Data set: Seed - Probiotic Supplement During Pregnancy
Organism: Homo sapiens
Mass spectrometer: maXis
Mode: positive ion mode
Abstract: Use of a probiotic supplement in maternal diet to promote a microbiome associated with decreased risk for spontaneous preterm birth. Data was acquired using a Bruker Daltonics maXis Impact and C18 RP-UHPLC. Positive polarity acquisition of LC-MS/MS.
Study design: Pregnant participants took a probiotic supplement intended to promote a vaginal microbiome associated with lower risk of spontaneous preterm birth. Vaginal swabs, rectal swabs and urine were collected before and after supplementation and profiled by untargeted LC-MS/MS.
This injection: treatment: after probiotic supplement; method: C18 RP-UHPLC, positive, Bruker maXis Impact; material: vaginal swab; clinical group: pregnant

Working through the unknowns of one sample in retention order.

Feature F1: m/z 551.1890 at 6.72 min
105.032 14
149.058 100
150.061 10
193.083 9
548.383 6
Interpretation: Tentative composition C30H31O10+. A better scan would help confirm this. Much of the strong signal is not assigned to this ion.

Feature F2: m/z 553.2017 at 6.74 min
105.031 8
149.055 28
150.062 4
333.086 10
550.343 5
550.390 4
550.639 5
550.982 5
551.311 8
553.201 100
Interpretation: Tentative composition C28H34NaO10+. A better scan would help confirm this.

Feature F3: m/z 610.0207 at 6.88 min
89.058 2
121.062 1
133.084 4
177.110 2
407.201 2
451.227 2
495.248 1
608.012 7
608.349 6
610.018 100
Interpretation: Formula: undetermined. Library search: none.

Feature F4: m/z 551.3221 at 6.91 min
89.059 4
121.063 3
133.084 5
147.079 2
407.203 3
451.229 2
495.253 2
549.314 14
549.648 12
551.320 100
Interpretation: Small ions: 89.059 C4H9O2+. Possible markers: 89.059 (polyethylene glycol unit). Formula: undetermined. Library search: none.

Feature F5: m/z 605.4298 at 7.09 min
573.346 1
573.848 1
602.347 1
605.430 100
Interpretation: Tentative composition C32H61O10+. Another ion of the same compound would help confirm this.

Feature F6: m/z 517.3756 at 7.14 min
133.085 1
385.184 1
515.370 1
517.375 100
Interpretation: Tentative composition C26H54NaO8+. A better scan would help confirm this.

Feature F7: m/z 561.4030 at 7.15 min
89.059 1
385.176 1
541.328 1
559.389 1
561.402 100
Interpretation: Tentative composition C28H58NaO9+. A better scan would help confirm this.

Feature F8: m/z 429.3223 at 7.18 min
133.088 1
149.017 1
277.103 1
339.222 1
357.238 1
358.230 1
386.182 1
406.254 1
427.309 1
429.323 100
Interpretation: Tentative composition C22H46NaO6+. A better scan would help confirm this.

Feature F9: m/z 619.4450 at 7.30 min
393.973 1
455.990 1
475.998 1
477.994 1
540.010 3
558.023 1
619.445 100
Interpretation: The ion is C31H64NaO10+. Another ion of the same compound would help confirm this.

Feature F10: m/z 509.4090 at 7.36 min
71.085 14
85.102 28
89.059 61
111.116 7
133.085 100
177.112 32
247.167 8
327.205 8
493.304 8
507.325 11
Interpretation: Tentative composition C27H57O8+.
Ranked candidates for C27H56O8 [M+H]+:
CCCCCCCCCCCCCOCCOCCOCCOCCOCCOCCOCCO (20%)
CC(C)CCCCCCCCCCOCCOCCOCCOCCOCCOCCOCCO (4%)
not listed (76%)
Peak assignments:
m/z 327.205 C14H31O8+
m/z 111.116 C8H15+
m/z 85.102 C6H13+
m/z 71.085 C5H11+

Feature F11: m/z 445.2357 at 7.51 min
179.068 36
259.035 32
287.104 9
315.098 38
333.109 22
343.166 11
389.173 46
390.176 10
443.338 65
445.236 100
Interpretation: Tentative composition C20H39NaO7P+. A better scan would help confirm this.
Peak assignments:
m/z 445.236 C20H39NaO7P+ (precursor)
m/z 389.173 C16H31NaO7P+ (loss of C4H8)
m/z 333.109 C12H23NaO7P+
m/z 315.098 C12H21NaO6P+
m/z 287.104 C11H21NaO5P+
m/z 259.035 C8H13NaO6P+
m/z 179.068 C8H12NaO3+

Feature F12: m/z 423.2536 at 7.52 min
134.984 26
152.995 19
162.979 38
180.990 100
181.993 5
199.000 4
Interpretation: Tentatively dibutyl 2-dibutoxyphosphorylbutanedioate, CCCCOC(=O)CC(C(=O)OCCCC)P(=O)(OCCCC)OCCCC (C20H39O7P, [M+H]+). Likely class: Organic phosphonic acids and derivatives.
Ranked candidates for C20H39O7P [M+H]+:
dibutyl 2-dibutoxyphosphorylbutanedioate, CCCCOC(=O)CC(C(=O)OCCCC)P(=O)(OCCCC)OCCCC (64%)
not listed (36%)
Peak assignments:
m/z 199.000 C4H8O7P+
m/z 180.990 C4H6O6P+
m/z 162.979 C4H4O5P+
m/z 152.995 C3H6O5P+
m/z 134.984 C3H4O4P+

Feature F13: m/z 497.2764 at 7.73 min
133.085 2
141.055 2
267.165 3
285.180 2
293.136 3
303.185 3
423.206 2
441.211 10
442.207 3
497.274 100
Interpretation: Tentative composition C28H42NaO4S+. A better scan would help confirm this.
Ranked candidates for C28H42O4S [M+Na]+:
Lunacalcipol, C=C1C(=CC=C2CCCC3(C)C(C(C)CC=CS(=O)(=O)C(C)(C)C)=CCC23)CC(O)CC1O (37%)
not listed (63%)
Peak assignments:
m/z 497.274 C28H42NaO4S+ (precursor)
m/z 441.211 C24H34NaO4S+ (loss of C4H8)
m/z 293.136 C18H22NaS+
m/z 285.180 C17H26NaO2+
m/z 267.165 C12H27O4S+
m/z 141.055 C7H9O3+

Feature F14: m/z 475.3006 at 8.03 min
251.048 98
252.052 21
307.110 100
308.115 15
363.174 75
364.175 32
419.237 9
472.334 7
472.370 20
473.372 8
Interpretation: Likely formula C28H43O4P ([M+H]+, ion C28H44O4P+).
Ranked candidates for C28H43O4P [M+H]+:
bis(2,4-ditert-butylphenyl) hydrogen phosphate, CC(C)(C)c1ccc(OP(=O)(O)Oc2ccc(C(C)(C)C)cc2C(C)(C)C)c(C(C)(C)C)c1 (30%)
bis(2,6-ditert-butylphenyl) hydrogen phosphate, CC(C)(C)c1cccc(C(C)(C)C)c1OP(=O)(O)Oc1c(C(C)(C)C)cccc1C(C)(C)C (7%)
CC(C)(C)CC(C)(C)c1ccc(OP(=O)(O)Oc2ccc(C(C)(C)CC(C)(C)C)cc2)cc1 (4%)
bis(3,5-ditert-butylphenyl) hydrogen phosphate, CC(C)(C)c1cc(OP(=O)(O)Oc2cc(C(C)(C)C)cc(C(C)(C)C)c2)cc(C(C)(C)C)c1 (3%)
not listed (56%)
Peak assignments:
m/z 419.237 C24H36O4P+ (loss of C4H8)
m/z 363.174 C20H28O4P+
m/z 307.110 C16H20O4P+

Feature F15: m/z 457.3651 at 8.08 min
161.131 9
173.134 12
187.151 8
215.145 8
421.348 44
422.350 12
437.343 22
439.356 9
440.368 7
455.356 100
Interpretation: Tentative composition C30H49O3+. A better scan would help confirm this.
